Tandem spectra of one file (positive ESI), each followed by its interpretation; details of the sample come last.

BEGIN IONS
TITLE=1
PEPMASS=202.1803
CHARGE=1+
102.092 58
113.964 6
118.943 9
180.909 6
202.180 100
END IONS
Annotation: Likely formula C11H23NO2 ([M+H]+, ion C11H24NO2+). (p = 0.88). Retention time: 28.3 min.
Ranked candidates for C11H23NO2 [M+H]+: 4-Hydroxy-1-(2-hydroxyethyl)-2,2,6,6-tetramethylpiperidine, CC1(C)CC(O)CC(C)(C)N1CCO, p=13%; other, p=87%
Peak assignments: 202.180 = C11H24NO2+ precursor; 102.092 = C5H12NO+

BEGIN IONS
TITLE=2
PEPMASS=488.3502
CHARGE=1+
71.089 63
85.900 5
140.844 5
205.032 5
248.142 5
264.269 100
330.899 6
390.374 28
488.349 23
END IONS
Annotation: Probably CerP 26:1;O2, C26H52NO6P, as [M+H-H2O]+. (p = 0.71). Retention time: 28.5 min.
Peak assignments: 488.349 = C26H51NO5P+ precursor; 390.374 = C26H48NO+ (loss of H3PO4); 264.269 = C18H34N+; 248.142 = C11H23NO3P+

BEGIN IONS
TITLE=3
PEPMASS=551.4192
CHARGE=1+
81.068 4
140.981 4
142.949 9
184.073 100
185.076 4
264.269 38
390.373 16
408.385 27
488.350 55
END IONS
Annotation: Ion formula probably C28H60N2O6P+. (p = 0.67). Retention time: 28.7 min.
Ranked candidates for C28H56NO6P [M+NH4]+: CCCCCCCCCCCCCC=CC(O)C(COP(=O)(O)OCC)NC(=O)CCCCCCC (in silico), p=9%; other, p=91%
Peak assignments: 488.350 = C26H51NO5P+ (loss of C2H9NO); 408.385 = C26H50NO2+; 390.373 = C26H48NO+; 264.269 = C18H34N+

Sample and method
Acquired on: Q Exactive
Study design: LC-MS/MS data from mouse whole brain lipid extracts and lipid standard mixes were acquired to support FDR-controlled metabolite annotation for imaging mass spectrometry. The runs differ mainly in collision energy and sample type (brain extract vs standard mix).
Preparation in this study: Mouse whole brain chloroform lipid extract diluted 3x; reverse phase LC, Q Exactive, positive electrospray, MS/MS with inclusion list at several collision energies.
Run details: material: lipid standard mix; run type: standard
Project: MetaboLights MTBLS378 - GNPS FDR-controlled metabolite annotation for high-resolution imaging mass spectrometry imaging MS (LC-MS assay)
MassIVE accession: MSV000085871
